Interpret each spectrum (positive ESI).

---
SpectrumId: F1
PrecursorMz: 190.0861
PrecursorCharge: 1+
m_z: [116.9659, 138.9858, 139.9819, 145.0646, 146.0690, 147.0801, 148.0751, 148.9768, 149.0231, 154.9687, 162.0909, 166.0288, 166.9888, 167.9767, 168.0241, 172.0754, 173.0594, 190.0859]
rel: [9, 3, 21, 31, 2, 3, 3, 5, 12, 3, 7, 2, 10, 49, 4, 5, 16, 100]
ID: Composition C11H12NO2+; not identified further. Observed at 3.2 min.

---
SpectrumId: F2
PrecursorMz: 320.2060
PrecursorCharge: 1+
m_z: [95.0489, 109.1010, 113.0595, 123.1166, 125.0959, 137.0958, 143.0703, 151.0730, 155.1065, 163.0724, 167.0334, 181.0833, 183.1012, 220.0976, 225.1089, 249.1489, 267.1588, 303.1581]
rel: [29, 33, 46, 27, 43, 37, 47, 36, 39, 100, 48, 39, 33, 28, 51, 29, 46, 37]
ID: Tentative composition C15H30NO6+. Another ion of the same compound would help confirm this. Confidence 0.80. Observed at 3.4 min.
Assigned peaks: 95.0489 = C6H7O+ | 109.1010 = C8H13+ | 113.0595 = C6H9O2+ | 123.1166 = C9H15+ | 125.0959 = C8H13O+ | 137.0958 = C9H13O+ | 143.0703 = C7H11O3+ | 155.1065 = C9H15O2+ | 167.0334 = C8H7O4+ | 249.1489 = C15H21O3+ | 267.1588 = C15H23O4+

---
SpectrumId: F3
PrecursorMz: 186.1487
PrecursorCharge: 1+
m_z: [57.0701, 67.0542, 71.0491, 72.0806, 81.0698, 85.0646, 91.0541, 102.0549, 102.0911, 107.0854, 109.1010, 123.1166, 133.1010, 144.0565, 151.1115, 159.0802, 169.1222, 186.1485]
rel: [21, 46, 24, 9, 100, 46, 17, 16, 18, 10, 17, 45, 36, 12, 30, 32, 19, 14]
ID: Likely formula C10H19NO2 ([M+H]+, ion C10H20NO2+). Confidence 0.77. Observed at 3.5 min.
Assigned peaks: 57.0701 = C4H9+ | 67.0542 = C5H7+ | 71.0491 = C4H7O+ | 72.0806 = C4H10N+ | 81.0698 = C6H9+ | 85.0646 = C5H9O+ | 91.0541 = C7H7+ | 102.0549 = C4H8NO2+ | 102.0911 = C5H12NO+ | 107.0854 = C8H11+ | 109.1010 = C8H13+ | 123.1166 = C9H15+ | 133.1010 = C10H13+ | 151.1115 = C10H15O+ | 169.1222 = C10H17O2+ | 186.1485 = precursor
Chance of each structure for C10H19NO2 [M+H]+: Atagabalin, CC1CC(CN)(CC(=O)O)CC1C: 0.14 | 9-oxodecanamide, CC(=O)CCCCCCCC(N)=O: 0.10 | 10-aminodec-4-enoic acid, NCCCCCC=CCCC(=O)O: 0.05 | other: 0.71

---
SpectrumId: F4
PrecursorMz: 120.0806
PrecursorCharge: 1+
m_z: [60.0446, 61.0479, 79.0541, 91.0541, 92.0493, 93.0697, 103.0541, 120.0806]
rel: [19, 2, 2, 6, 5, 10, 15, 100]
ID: Composition C8H10N+; not identified further. Confidence 1.00. Observed at 4.5 min.
Assigned peaks: 79.0541 = C6H7+ | 91.0541 = C7H7+ | 92.0493 = C6H6N+ | 93.0697 = C7H9+ | 103.0541 = C8H7+ | 120.0806 = precursor

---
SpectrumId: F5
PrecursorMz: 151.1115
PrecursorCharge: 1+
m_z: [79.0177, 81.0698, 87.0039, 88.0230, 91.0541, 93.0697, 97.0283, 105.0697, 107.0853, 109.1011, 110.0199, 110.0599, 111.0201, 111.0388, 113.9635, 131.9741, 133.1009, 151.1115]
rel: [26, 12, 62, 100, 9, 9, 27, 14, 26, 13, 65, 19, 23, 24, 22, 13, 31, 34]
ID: Composition C10H15O+; not identified further. Some main peaks are unassigned, so the spectrum may be mixed. Observed at 4.9 min.

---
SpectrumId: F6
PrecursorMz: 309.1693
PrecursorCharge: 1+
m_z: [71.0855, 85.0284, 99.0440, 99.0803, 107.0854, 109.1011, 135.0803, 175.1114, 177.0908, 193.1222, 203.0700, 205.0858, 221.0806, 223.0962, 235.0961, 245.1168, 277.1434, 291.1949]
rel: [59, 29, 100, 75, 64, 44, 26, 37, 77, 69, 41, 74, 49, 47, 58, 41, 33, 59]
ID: Likely formula C17H24O5 ([M+H]+, ion C17H25O5+). Confidence 0.84. Observed at 5.9 min.
Assigned peaks: 71.0855 = C5H11+ | 85.0284 = C4H5O2+ | 99.0440 = C5H7O2+ | 99.0803 = C6H11O+ | 107.0854 = C8H11+ | 109.1011 = C8H13+ | 135.0803 = C9H11O+ | 175.1114 = C12H15O+ | 177.0908 = C11H13O2+ | 193.1222 = C12H17O2+ | 205.0858 = C12H13O3+ | 221.0806 = C12H13O4+ | 223.0962 = C12H15O4+ | 235.0961 = C13H15O4+ | 245.1168 = C15H17O3+ | 277.1434 = C16H21O4+

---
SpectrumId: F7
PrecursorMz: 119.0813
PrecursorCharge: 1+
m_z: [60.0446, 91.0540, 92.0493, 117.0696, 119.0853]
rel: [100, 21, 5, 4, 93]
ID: Possibly a dimer of the ion at 60.0446. Low-mass fragments fit 60.0446 C2H6NO+. Ranked ion formulas (unconfirmed): C4H11N2O2+ (47% of fragment height). Observed at 6.0 min.

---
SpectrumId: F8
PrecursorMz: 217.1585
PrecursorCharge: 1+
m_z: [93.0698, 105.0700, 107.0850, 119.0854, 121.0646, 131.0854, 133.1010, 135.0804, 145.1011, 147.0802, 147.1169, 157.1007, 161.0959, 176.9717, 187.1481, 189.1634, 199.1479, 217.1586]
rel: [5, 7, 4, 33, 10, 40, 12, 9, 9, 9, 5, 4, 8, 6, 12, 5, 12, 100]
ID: [M+H-H2O]+ of C15H22O2; best candidate, uncertain: 9-phenyl nonanoic acid, O=C(O)CCCCCCCCc1ccccc1. Confidence 0.62. Observed at 6.3 min.
Assigned peaks: 93.0698 = C7H9+ | 105.0700 = C8H9+ | 107.0850 = C8H11+ | 119.0854 = C9H11+ | 121.0646 = C8H9O+ | 131.0854 = C10H11+ | 133.1010 = C10H13+ | 135.0804 = C9H11O+ | 145.1011 = C11H13+ | 147.0802 = C10H11O+ | 147.1169 = C11H15+ | 157.1007 = C12H13+ | 161.0959 = C11H13O+ | 187.1481 = C14H19+ | 189.1634 = C14H21+ | 199.1479 = C15H19+ | 217.1586 = precursor
Chance of each structure for C15H22O2 [M+H-H2O]+: 9-phenyl nonanoic acid, O=C(O)CCCCCCCCc1ccccc1: 0.62 | other: 0.38

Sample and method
Sample origin: Alternaria
Acquired on: Q Exactive
Sample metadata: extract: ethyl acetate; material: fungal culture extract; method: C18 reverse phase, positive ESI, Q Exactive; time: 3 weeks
Title: Chemical and Genetic Fungal Diversity
